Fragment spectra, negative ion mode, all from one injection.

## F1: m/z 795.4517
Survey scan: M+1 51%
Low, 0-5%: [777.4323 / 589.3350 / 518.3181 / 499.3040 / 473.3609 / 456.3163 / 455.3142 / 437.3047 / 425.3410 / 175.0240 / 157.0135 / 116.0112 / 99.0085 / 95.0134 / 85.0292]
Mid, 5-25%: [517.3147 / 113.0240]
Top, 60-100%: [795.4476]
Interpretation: Tentative composition C42H67O14-. Estimated probability 0.68. RT 3.7 min. Energy setting: 30.
Fragment ions: 85.0292 C4H5O2- | 95.0134 C5H3O2- | 99.0085 C4H3O3- | 113.0240 C5H5O3- | 157.0135 C6H5O5- | 175.0240 C6H7O6- | 425.3410 C29H45O2- | 437.3047 C29H41O3- | 455.3142 C29H43O4- | 473.3609 C30H49O4- | 499.3040 C30H43O6- | 517.3147 C30H45O7- | 589.3350 C33H49O9- | 795.4476 precursor

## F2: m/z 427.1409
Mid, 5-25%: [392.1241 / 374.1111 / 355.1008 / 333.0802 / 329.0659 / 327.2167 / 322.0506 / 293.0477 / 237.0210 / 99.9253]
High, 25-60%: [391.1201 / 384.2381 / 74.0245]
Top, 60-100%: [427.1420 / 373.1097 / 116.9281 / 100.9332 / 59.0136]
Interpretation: Mass differences fit 2 H2O to 391.1201, 3 H2O to 373.1097. Small ions: 74.0245 C2H4NO2-, 59.0136 C2H3O2-. Possible markers: 74.0245 (glycinate). The spectrum may be mixed. RT 3.7 min. Energy setting: 30.

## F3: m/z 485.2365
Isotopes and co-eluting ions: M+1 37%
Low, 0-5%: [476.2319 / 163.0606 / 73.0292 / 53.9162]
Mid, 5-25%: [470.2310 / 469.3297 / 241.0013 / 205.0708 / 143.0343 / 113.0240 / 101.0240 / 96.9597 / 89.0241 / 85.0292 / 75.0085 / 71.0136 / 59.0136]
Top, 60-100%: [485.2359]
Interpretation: Likely multiply charged ion. This ion alone may not settle the call. Estimated probability 0.90. RT 3.8 min. Energy setting: 30.

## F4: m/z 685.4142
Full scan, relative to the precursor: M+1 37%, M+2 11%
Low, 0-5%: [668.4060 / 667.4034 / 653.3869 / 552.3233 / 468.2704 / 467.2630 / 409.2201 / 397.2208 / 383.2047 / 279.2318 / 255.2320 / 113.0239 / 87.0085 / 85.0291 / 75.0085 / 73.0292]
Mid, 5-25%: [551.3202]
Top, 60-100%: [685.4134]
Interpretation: Mass differences fit H2O to 667.4034. Small ions: 113.0239 C5H5O3-, 85.0291 C4H5O2-, 75.0085 C2H3O3-. RT 3.7 min. Energy setting: 30.

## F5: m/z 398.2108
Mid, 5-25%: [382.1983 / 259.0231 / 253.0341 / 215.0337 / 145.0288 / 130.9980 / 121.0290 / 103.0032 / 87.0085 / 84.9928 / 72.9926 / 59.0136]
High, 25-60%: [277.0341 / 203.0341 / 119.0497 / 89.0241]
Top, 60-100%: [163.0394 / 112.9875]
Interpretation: Small ions: 103.0032 C3H3O4-, 89.0241 C3H5O3-, 87.0085 C3H3O3-, 72.9926 C2HO3-, 59.0136 C2H3O2-. Possible markers: 89.0241 (lactate). The spectrum may be mixed. RT 3.8 min. Energy setting: 30.

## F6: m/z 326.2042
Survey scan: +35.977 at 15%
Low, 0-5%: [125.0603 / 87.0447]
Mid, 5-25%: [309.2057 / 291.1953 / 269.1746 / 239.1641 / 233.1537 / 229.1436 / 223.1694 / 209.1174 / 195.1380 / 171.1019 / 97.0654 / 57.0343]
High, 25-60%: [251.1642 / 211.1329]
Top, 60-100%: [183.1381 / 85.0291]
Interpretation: Ion C18H29O5-, likely [M-H]- of C18H30O5; structure open. The selected precursor is its M+1 isotope peak. Estimated probability 0.76. RT 3.8 min. Energy setting: 30.

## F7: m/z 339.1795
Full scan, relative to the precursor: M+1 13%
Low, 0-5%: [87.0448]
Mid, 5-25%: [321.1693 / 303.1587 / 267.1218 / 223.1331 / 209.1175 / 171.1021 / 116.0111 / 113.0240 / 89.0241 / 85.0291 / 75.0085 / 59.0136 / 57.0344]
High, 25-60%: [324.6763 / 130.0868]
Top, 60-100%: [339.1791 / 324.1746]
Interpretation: Tentative composition C18H27O6-. This ion alone may not settle the call. Estimated probability 0.87. RT 3.7 min. Energy setting: 30.
Fragment ions: 57.0344 C3H5O- | 59.0136 C2H3O2- | 75.0085 C2H3O3- | 85.0291 C4H5O2- | 87.0448 C4H7O2- | 89.0241 C3H5O3- | 113.0240 C5H5O3- | 171.1021 C9H15O3- | 209.1175 C12H17O3- | 223.1331 C13H19O3- | 267.1218 C14H19O5- | 303.1587 C18H23O4- | 321.1693 C18H25O5- | 339.1791 precursor

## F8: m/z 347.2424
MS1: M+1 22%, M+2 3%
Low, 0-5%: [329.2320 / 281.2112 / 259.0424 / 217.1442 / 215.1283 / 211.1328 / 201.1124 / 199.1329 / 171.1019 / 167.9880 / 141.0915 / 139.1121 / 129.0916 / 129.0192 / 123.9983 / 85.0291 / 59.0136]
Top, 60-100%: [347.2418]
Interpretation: Composition C18H35O6-; not identified further. Class: Fatty Acyls. Estimated probability 1.00. RT 3.7 min. Energy setting: 30.
Fragment ions: 59.0136 C2H3O2- | 85.0291 C4H5O2- | 129.0192 C5H5O4- | 129.0916 C7H13O2- | 139.1121 C9H15O- | 141.0915 C8H13O2- | 171.1019 C9H15O3- | 199.1329 C11H19O3- | 201.1124 C10H17O4- | 215.1283 C11H19O4- | 217.1442 C11H21O4- | 281.2112 C17H29O3- | 329.2320 C18H33O5- | 347.2418 precursor

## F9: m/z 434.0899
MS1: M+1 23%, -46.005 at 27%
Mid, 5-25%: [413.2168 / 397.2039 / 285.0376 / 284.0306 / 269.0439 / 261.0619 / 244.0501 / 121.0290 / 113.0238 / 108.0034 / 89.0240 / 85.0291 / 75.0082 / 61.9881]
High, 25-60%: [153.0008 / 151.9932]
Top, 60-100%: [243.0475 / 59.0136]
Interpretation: Small ions: 113.0238 C5H5O3-, 89.0240 C3H5O3-, 85.0291 C4H5O2-, 75.0082 C2H3O3-, 59.0136 C2H3O2-. Candidate ion formulas, none certain: C20H20NO8S-, score 0.50. RT 3.8 min. Energy setting: 30.

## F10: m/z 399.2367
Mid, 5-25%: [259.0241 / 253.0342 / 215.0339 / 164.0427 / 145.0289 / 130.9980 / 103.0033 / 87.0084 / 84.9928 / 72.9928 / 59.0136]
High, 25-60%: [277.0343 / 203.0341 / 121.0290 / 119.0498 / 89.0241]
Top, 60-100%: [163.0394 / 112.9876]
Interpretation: Tentative composition C21H35O7-. Estimated probability 0.76. The spectrum may be mixed. RT 3.8 min. Energy setting: 30.
Fragment ions: 59.0136 C2H3O2- | 72.9928 C2HO3- | 84.9928 C3HO3- | 87.0084 C3H3O3- | 89.0241 C3H5O3- | 103.0033 C3H3O4- | 112.9876 C4HO4- | 119.0498 C8H7O- | 121.0290 C7H5O2- | 130.9980 C4H3O5- | 145.0289 C9H5O2- | 163.0394 C9H7O3- | 203.0341 C11H7O4-

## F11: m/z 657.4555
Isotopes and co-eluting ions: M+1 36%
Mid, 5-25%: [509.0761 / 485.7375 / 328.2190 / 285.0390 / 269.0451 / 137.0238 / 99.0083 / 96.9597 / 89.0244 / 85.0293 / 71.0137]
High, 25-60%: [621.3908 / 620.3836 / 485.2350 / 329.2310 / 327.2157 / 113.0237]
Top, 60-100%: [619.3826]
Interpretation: Small ions: 113.0237 C5H5O3-, 99.0083 C4H3O3-, 89.0244 C3H5O3-, 85.0293 C4H5O2-, 71.0137 C3H3O2-. Possible markers: 113.0237 (hexuronic acid or hexose fragment), 89.0244 (lactate). RT 3.8 min. Energy setting: 30.

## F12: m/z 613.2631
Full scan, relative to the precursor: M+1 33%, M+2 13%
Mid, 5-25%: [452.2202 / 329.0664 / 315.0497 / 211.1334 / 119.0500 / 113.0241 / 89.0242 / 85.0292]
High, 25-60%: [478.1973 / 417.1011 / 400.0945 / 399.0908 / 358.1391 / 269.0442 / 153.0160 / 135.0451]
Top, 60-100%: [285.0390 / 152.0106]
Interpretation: Small ions: 113.0241 C5H5O3-, 89.0242 C3H5O3-, 85.0292 C4H5O2-. Possible markers: 113.0241 (hexuronic acid or hexose fragment), 89.0242 (lactate). RT 3.7 min. Energy setting: 30.

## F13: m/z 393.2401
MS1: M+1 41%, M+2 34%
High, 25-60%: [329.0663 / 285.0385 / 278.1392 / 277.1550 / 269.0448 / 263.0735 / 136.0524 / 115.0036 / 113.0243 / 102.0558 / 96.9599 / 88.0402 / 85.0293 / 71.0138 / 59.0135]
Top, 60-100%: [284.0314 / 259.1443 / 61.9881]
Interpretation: Small ions: 115.0036 C4H3O4-, 113.0243 C5H5O3-, 102.0558 C4H8NO2-, 88.0402 C3H6NO2-, 85.0293 C4H5O2-, 71.0138 C3H3O2-, 59.0135 C2H3O2-. Possible markers: 113.0243 (hexuronic acid or hexose fragment). RT 3.8 min. Energy setting: 30.

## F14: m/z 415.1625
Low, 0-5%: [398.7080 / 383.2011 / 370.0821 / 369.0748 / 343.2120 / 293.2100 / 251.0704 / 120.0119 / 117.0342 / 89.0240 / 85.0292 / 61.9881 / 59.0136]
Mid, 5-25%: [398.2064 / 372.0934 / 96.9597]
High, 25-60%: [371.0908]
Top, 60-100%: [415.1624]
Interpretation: Small ions: 89.0240 C3H5O3-, 59.0136 C2H3O2-. The spectrum may be mixed. RT 3.8 min. Energy setting: 30.

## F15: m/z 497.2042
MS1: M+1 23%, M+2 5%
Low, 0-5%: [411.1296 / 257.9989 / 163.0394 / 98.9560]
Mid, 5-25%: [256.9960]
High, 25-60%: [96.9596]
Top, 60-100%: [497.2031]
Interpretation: Candidate ion formulas, none certain: C21H37O11S-, score 0.68. If C21H37O11S-: fragment formulas: 256.9960 C6H9O9S-, 96.9596 HO4S-. RT 3.7 min. Energy setting: 30.

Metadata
Source: Medicago sativa (alfalfa silage)
Mass spectrometer: Thermo Orbitrap Exploris 120
Study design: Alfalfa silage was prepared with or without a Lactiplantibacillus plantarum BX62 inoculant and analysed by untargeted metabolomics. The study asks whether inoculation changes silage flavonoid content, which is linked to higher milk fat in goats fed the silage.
Preparation in this study: Freeze-dried silage extracted with methanol:acetonitrile:water (2:2:1) with internal standards, sonicated. Kinetex C18 UPLC, Orbitrap Exploris 120, positive and negative ESI, data-dependent MS/MS.
Method: negative mode
Treatment: no inoculation (water spray control)
Material: alfalfa silage
Sample: chromatography: Reversed phase; Phenomenex Kinetex HILIC (50 x 2.1 mm, 2.6 μm)
Project: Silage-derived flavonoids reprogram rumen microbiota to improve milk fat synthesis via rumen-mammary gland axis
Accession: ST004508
